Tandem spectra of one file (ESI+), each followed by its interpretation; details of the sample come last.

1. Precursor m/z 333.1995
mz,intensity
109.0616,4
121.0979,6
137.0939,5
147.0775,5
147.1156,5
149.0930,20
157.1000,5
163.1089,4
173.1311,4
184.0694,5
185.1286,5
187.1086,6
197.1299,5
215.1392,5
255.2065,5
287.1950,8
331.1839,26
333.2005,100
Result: Losses from the precursor: CH2O2 to 287.1950. Tentative formulas, best first: C15H29N2O6+, score 0.16. RT = 6.4 min

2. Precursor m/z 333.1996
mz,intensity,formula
95.0844,5,
107.0858,5,C8H11+
109.0989,7,
119.0856,6,C9H11+
133.0997,9,
137.0927,7,C7H14NaO+ loss of C11H16O3
147.0755,6,
147.1141,5,
149.0936,7,C8H14NaO+ loss of C10H16O3
171.1129,5,
184.0675,6,
215.1407,6,
217.1535,5,
227.1771,6,
261.1424,6,
287.1963,9,C17H28NaO2+ loss of CH2O2
331.1831,17,
333.1999,100,precursor
Result: Best ion formula, uncertain: C18H30NaO4+. The call may need more than this one scan. RT = 6.4 min

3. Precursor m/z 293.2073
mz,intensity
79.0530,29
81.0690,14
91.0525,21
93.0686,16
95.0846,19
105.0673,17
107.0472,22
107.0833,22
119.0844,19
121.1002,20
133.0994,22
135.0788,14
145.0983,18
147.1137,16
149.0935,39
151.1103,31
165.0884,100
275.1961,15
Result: Losses from the precursor: H2O to 275.1961. Tentative formulas, best first: C13H29N2O5+, score 0.25. RT = 6.5 min

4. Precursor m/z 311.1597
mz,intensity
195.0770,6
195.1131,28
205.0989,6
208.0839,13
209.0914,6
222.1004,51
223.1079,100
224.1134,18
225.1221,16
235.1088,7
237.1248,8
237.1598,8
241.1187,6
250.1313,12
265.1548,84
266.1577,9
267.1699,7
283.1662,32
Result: Losses from the precursor: CO to 283.1662, CH2O2 to 265.1548. Tentative formulas, best first: C15H23N2O5+, score 0.72. If right, neutral C15H22N2O5, [M+H]+. Assuming C15H23N2O5+: main product ions: 283.1662 C14H23N2O4+, 267.1699 C14H23N2O3+, 265.1548 C14H21N2O3+, 241.1187 C11H17N2O4+, 237.1598 C13H21N2O2+, 237.1248 C12H17N2O3+, 235.1088 C12H15N2O3+, 225.1221 C11H17N2O3+, 223.1079 C11H15N2O3+, 209.0914 C10H13N2O3+, 205.0989 C11H13N2O2+, 195.1131 C10H15N2O2+, 195.0770 C9H11N2O3+. RT = 6.6 min

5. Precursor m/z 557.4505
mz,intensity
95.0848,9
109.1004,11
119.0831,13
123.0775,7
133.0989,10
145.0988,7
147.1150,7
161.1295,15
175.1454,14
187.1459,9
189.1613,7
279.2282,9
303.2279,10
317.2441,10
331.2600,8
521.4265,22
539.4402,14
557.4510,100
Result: Best ion formula, uncertain: C36H61O4+. This scan alone may not settle the call. RT = 6.6 min

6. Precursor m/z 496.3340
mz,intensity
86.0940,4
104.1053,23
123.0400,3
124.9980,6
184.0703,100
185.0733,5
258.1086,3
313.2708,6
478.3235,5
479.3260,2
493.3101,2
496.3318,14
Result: Composition C24H51NO7P+; not identified further. This scan alone may not settle the call. RT = 6.6 min

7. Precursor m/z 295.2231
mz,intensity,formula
79.0528,37,C6H7+
81.0319,20,C5H5O+
81.0682,23,C6H9+
91.0529,22,C7H7+
93.0687,65,C7H9+
95.0479,38,C6H7O+
95.0841,34,C7H11+
105.0685,26,C8H9+ loss of C10H22O3
107.0834,40,
109.0994,43,C8H13+ loss of C10H18O3
119.0835,32,
135.1139,26,
147.1147,18,
151.1091,100,
153.1249,19,
163.1074,22,
179.1402,38,
277.2124,20,
Result: Composition C18H31O3+; not identified further. RT = 6.7 min

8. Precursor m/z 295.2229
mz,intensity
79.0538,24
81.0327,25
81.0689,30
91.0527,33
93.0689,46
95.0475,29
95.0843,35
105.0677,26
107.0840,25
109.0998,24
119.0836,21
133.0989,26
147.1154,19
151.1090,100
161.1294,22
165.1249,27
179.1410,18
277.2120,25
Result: Composition C18H31O3+; not identified further. RT = 6.8 min

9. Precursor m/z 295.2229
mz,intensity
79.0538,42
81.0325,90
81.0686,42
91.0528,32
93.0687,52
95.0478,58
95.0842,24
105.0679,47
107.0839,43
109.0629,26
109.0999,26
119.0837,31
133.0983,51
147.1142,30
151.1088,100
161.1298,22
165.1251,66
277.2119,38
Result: Composition C18H31O3+; not identified further. RT = 6.8 min

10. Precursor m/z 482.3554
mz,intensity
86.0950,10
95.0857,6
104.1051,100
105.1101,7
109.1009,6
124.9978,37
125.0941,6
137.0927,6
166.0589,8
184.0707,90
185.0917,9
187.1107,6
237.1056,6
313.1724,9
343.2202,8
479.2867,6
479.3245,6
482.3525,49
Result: Composition C24H53NO6P+; not identified further. This scan alone may not settle the call. Much of the strong signal is not assigned to this ion. RT = 6.9 min

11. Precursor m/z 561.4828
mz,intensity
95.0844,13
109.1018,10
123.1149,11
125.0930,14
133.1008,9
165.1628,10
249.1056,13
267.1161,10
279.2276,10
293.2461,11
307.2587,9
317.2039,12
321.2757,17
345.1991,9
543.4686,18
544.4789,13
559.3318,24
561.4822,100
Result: Composition C36H65O4+; not identified further. This scan alone may not settle the call. RT = 6.9 min

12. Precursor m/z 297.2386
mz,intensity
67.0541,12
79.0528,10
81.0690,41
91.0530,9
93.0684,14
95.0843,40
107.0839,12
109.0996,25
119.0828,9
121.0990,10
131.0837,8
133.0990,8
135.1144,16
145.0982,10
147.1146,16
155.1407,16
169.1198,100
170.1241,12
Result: Composition C18H33O3+; not identified further. Much of the strong signal is not assigned to this ion. RT = 7.0 min

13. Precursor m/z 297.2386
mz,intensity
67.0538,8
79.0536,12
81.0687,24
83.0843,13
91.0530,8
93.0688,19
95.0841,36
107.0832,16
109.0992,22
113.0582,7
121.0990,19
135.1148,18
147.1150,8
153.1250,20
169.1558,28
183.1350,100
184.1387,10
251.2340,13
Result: Losses from the precursor: CH2O2 to 251.2340. Fragments with one fitting formula: 83.0843 C6H11+. RT = 7.1 min

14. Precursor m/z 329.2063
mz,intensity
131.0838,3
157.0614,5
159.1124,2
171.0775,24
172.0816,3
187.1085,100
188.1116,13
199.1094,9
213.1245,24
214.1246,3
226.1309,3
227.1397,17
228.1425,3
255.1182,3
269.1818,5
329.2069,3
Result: Tentative formulas, best first: C16H29N2O5+, score 0.37. RT = 7.2 min

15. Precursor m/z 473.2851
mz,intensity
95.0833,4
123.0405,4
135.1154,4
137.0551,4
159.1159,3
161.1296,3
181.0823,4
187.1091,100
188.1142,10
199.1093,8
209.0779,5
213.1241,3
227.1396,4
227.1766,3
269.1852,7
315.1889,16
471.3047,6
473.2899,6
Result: Tentative formulas, best first: C23H41N2O8+, score 0.14. RT = 7.2 min

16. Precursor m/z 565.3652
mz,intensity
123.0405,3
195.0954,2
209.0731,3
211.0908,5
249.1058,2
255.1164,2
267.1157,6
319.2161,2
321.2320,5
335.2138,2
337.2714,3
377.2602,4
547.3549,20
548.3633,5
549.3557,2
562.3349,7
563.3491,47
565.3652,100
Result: Losses from the precursor: H2O to 547.3549. Tentative formulas, best first: C34H49N2O5+, score 0.49. RT = 7.3 min

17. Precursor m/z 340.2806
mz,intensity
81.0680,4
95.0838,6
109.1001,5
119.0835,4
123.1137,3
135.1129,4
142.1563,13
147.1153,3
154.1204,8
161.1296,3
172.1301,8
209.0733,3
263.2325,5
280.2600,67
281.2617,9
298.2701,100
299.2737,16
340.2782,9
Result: Losses from the precursor: C2H2O to 298.2701, C2H4O2 to 280.2600. RT = 7.5 min

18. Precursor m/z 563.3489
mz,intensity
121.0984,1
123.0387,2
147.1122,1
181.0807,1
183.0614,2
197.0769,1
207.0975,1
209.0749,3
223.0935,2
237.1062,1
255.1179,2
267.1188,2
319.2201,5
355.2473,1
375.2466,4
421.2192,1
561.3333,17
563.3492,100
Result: Unassigned. RT = 7.5 min

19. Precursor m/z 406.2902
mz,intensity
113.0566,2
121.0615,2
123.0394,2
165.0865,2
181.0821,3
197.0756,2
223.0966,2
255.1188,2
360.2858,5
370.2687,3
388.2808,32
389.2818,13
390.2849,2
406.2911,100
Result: Losses from the precursor: H2O to 388.2808, CH2O2 to 360.2858. RT = 7.6 min

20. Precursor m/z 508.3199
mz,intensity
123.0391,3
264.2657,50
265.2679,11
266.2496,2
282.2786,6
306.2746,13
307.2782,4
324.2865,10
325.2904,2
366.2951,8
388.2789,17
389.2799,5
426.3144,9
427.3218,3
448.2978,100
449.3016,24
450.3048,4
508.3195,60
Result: Composition C26H47NNaO7+; not identified further. RT = 8.3 min

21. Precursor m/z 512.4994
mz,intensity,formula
121.0588,6,
123.0389,15,
165.0472,6,
181.0803,7,
193.0806,7,
195.0983,7,
197.0768,6,
209.0753,11,
223.0905,7,
228.2282,9,
256.2612,100,C16H34NO+
257.2634,11,
274.2726,7,C16H36NO2+
283.2603,92,C18H35O2+
284.2639,15,
311.2934,10,C20H39O2+
510.3488,6,
512.4996,94,precursor
Result: Best ion formula, uncertain: C32H66NO3+. This scan alone may not settle the call. RT = 9.2 min

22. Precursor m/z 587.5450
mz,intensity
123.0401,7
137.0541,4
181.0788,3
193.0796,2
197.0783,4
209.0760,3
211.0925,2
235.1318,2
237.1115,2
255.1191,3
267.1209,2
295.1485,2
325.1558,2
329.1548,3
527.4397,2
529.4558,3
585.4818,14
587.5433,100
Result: Best ion formula, uncertain: C36H72N2NaO2+. Another ion of the same compound would help confirm this. RT = 9.8 min

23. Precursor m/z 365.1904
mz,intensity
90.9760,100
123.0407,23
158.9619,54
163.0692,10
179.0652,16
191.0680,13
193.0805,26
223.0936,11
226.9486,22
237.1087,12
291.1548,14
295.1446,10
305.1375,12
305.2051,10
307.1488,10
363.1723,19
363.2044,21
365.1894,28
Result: Best ion formula, uncertain: C18H30NaO6+. The call may need more than this one scan. Much of the strong signal is not assigned to this ion. RT = 10.6 min

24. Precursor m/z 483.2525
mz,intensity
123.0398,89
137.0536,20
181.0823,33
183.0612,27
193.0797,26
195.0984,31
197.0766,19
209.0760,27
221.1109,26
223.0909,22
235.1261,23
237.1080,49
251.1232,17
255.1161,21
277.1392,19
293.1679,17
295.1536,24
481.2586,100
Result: Best ion formula, uncertain: C23H40NaO9+. This scan alone may not settle the call. RT = 10.8 min

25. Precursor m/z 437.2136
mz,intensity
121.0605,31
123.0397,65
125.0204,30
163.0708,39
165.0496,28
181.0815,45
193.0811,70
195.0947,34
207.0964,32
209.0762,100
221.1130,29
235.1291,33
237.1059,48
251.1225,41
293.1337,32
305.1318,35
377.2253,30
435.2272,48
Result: Best ion formula, uncertain: C21H34NaO8+. Another ion of the same compound would help confirm this. RT = 10.9 min

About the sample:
Organism or sample type: Mus musculus
Acquired on: maXis
Preparation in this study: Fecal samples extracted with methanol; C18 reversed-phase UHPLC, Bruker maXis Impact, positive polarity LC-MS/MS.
Run details: extract: methanol; method: C18 RP-UHPLC, positive mode, maXis Impact; material: feces
Study: SEED Mouse Fecal
